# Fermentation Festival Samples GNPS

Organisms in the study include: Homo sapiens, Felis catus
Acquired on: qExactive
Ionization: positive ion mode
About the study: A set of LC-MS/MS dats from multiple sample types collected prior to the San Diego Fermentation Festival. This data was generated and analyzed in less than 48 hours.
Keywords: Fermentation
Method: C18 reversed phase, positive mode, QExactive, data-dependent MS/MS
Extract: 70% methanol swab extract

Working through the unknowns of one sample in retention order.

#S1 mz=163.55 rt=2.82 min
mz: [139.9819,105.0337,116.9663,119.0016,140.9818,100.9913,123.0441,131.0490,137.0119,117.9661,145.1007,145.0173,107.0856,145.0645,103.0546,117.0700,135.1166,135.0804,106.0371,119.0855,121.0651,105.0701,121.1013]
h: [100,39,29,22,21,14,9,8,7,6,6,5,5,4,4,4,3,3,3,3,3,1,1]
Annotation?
No annotation.

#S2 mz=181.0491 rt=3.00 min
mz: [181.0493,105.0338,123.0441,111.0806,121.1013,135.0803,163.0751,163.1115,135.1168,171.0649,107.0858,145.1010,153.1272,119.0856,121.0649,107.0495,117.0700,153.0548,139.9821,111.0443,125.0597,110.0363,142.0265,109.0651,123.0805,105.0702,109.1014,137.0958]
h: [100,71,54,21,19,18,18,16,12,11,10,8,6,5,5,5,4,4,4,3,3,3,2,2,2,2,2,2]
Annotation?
Small ions: 153.0548 C8H9O3+, 123.0441 C7H7O2+, 121.0649 C8H9O+, 107.0495 C7H7O+.

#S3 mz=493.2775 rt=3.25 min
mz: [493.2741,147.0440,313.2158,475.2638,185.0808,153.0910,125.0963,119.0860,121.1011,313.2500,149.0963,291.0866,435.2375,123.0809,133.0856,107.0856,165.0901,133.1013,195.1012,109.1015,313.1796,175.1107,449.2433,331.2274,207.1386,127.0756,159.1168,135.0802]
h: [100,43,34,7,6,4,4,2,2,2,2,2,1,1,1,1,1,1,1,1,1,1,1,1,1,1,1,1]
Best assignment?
Small ions: 125.0963 C8H13O+.

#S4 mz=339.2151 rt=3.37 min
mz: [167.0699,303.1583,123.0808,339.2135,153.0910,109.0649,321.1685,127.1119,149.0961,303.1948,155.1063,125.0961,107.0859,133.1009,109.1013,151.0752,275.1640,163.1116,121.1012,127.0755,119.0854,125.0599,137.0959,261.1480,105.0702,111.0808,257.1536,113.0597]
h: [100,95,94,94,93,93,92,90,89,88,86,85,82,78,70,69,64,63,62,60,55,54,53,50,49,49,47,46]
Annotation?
Small ions: 163.1116 C11H15O+, 155.1063 C9H15O2+, 149.0961 C10H13O+, 137.0959 C9H13O+, 133.1009 C10H13+, 127.1119 C8H15O+, 127.0755 C7H11O2+, 125.0961 C8H13O+, 125.0599 C7H9O2+, 123.0808 C8H11O+, 119.0854 C9H11+, 113.0597 C6H9O2+, 111.0808 C7H11O+, 109.1013 C8H13+, 109.0649 C7H9O+, 107.0859 C8H11+, 105.0702 C8H9+.

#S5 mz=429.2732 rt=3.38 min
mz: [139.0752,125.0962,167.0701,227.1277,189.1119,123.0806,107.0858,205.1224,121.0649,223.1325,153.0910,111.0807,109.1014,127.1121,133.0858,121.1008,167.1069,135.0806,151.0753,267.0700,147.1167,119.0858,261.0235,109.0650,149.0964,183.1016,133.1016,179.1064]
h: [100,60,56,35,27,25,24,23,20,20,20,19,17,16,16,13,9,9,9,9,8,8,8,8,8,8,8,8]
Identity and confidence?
Small ions: 167.1069 C10H15O2+, 149.0964 C10H13O+, 147.1167 C11H15+, 135.0806 C9H11O+, 133.1016 C10H13+, 133.0858 C6H13O3+, 127.1121 C8H15O+, 125.0962 C8H13O+, 123.0806 C8H11O+, 121.0649 C8H9O+, 119.0858 C9H11+, 111.0807 C7H11O+, 109.1014 C8H13+, 109.0650 C7H9O+, 107.0858 C8H11+.

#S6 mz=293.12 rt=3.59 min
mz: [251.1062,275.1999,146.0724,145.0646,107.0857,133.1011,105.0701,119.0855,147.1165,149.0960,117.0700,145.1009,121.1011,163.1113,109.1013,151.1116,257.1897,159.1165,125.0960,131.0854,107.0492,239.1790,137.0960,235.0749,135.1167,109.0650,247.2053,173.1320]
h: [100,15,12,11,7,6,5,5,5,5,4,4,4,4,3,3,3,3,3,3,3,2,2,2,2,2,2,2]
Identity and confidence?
Small ions: 133.1011 C10H13+, 119.0855 C9H11+, 107.0857 C8H11+, 105.0701 C8H9+.

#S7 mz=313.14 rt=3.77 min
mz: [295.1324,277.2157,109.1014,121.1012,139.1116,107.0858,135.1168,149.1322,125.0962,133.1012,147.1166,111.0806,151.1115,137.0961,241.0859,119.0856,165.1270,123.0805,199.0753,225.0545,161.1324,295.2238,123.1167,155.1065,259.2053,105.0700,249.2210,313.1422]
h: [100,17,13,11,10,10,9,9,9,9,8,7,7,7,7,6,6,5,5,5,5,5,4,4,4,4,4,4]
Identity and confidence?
Small ions: 165.1270 C11H17O+, 151.1115 C10H15O+, 149.1322 C11H17+, 147.1166 C11H15+, 139.1116 C9H15O+, 137.0961 C9H13O+, 135.1168 C10H15+, 133.1012 C10H13+, 125.0962 C8H13O+, 123.0805 C8H11O+, 119.0856 C9H11+, 111.0806 C7H11O+, 109.1014 C8H13+, 107.0858 C8H11+.

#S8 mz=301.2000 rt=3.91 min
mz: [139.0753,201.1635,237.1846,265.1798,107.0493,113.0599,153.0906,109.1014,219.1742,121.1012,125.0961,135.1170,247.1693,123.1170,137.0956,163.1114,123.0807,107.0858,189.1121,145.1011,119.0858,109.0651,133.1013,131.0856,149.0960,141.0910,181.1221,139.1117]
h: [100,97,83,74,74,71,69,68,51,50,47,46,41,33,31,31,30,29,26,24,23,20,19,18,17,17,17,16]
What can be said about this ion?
Small ions: 145.1011 C11H13+, 141.0910 C8H13O2+, 139.1117 C9H15O+, 135.1170 C10H15+, 133.1013 C10H13+, 131.0856 C10H11+, 125.0961 C8H13O+, 123.1170 C9H15+, 123.0807 C8H11O+, 119.0858 C9H11+, 113.0599 C6H9O2+, 109.1014 C8H13+, 109.0651 C7H9O+, 107.0858 C8H11+.

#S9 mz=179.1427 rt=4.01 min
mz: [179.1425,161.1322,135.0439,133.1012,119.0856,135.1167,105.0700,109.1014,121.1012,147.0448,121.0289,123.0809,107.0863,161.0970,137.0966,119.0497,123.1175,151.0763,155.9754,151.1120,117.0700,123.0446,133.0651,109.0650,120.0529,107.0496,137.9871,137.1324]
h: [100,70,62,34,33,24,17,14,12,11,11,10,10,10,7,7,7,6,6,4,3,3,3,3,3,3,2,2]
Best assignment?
Small ions: 161.1322 C12H17+, 151.1120 C10H15O+, 137.0966 C9H13O+, 135.1167 C10H15+, 133.1012 C10H13+, 123.0809 C8H11O+, 119.0856 C9H11+, 109.1014 C8H13+, 105.0700 C8H9+.

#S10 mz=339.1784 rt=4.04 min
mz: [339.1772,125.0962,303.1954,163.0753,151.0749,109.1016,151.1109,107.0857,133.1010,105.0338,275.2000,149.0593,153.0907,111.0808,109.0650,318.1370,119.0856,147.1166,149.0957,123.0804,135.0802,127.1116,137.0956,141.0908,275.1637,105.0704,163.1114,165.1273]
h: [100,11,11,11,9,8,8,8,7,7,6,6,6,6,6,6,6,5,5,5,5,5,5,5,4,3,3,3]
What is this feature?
Small ions: 165.1273 C11H17O+, 163.1114 C11H15O+, 149.0957 C10H13O+, 147.1166 C11H15+, 141.0908 C8H13O2+, 135.0802 C9H11O+, 133.1010 C10H13+, 127.1116 C8H15O+, 125.0962 C8H13O+, 123.0804 C8H11O+, 119.0856 C9H11+, 111.0808 C7H11O+, 109.1016 C8H13+, 109.0650 C7H9O+, 107.0857 C8H11+, 105.0704 C8H9+.

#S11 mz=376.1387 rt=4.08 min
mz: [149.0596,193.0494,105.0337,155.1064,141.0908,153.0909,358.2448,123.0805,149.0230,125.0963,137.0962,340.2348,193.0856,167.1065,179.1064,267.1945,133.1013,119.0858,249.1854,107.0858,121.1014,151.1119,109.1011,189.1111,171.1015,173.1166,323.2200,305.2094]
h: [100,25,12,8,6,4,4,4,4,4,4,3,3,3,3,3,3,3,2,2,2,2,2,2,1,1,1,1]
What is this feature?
Small ions: 155.1064 C9H15O2+, 141.0908 C8H13O2+.

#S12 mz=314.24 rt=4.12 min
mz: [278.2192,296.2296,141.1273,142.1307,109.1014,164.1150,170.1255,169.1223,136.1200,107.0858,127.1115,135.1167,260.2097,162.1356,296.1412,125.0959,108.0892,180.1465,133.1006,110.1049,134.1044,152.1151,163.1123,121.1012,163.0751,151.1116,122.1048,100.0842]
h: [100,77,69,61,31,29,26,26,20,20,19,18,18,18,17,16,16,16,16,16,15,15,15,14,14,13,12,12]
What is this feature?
Best ion formula, uncertain: C18H33O4+. The selected precursor is its M+1 isotope peak.

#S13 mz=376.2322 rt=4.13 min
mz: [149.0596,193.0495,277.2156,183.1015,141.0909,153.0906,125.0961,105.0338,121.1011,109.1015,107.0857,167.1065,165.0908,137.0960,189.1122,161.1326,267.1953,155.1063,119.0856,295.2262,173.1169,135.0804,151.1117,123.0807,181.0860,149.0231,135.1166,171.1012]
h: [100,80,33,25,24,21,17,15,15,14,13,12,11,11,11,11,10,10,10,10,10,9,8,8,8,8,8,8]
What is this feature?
Small ions: 173.1169 C9H17O3+, 161.1326 C12H17+, 155.1063 C9H15O2+, 151.1117 C10H15O+, 141.0909 C8H13O2+, 137.0960 C9H13O+, 135.1166 C10H15+, 135.0804 C9H11O+, 125.0961 C8H13O+, 123.0807 C8H11O+, 119.0856 C9H11+, 109.1015 C8H13+, 107.0857 C8H11+.

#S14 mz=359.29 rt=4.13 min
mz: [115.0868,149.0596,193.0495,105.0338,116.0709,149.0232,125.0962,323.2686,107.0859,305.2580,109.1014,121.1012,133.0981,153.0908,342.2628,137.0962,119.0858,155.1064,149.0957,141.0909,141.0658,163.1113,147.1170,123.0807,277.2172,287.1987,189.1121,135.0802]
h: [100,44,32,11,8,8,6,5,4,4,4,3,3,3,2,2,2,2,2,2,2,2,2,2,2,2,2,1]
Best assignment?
Small ions: 125.0962 C8H13O+, 116.0709 C5H10NO2+, 115.0868 C5H11N2O+.

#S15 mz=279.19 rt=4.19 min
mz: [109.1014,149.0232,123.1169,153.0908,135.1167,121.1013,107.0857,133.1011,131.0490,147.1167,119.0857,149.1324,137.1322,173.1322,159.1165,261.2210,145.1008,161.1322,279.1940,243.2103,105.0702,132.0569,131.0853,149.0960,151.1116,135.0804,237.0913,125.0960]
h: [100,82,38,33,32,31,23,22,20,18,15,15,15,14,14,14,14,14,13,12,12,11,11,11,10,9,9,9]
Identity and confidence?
Small ions: 173.1322 C13H17+, 161.1322 C12H17+, 159.1165 C12H15+, 149.1324 C11H17+, 147.1167 C11H15+, 145.1008 C11H13+, 137.1322 C10H17+, 135.1167 C10H15+, 133.1011 C10H13+, 131.0853 C10H11+, 123.1169 C9H15+, 119.0857 C9H11+, 109.1014 C8H13+, 107.0857 C8H11+, 105.0702 C8H9+.

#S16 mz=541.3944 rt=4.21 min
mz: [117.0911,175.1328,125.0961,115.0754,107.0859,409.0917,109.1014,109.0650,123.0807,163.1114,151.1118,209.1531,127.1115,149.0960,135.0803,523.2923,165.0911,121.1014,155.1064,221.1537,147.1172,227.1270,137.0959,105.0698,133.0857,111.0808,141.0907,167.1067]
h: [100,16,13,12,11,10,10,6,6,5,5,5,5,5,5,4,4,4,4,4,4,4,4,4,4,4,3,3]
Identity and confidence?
Small ions: 163.1114 C11H15O+, 151.1118 C10H15O+, 125.0961 C8H13O+, 123.0807 C8H11O+, 117.0911 C6H13O2+, 115.0754 C6H11O2+, 109.1014 C8H13+, 109.0650 C7H9O+, 107.0859 C8H11+.

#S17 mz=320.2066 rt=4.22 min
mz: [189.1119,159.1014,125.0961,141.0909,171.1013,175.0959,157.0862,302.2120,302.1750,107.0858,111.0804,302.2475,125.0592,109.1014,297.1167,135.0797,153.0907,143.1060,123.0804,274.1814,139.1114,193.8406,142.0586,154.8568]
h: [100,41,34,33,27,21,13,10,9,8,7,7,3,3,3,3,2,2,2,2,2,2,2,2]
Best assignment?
Small ions: 171.1013 C9H15O3+, 159.1014 C8H15O3+, 157.0862 C8H13O3+, 141.0909 C8H13O2+, 125.0961 C8H13O+, 111.0804 C7H11O+, 107.0858 C8H11+.

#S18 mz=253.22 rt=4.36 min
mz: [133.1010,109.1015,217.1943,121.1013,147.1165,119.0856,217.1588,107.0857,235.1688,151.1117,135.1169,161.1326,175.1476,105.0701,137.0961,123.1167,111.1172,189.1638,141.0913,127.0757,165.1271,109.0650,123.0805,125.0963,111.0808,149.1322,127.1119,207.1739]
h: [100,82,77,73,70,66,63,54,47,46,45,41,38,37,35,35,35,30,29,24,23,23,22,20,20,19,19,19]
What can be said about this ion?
Unassigned.

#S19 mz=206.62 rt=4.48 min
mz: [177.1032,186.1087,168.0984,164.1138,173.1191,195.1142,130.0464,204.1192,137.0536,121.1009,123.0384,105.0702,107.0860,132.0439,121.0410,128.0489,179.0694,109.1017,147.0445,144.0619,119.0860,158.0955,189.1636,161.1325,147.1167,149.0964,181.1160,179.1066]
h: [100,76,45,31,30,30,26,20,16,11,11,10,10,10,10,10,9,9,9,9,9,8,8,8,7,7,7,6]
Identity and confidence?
Unassigned.
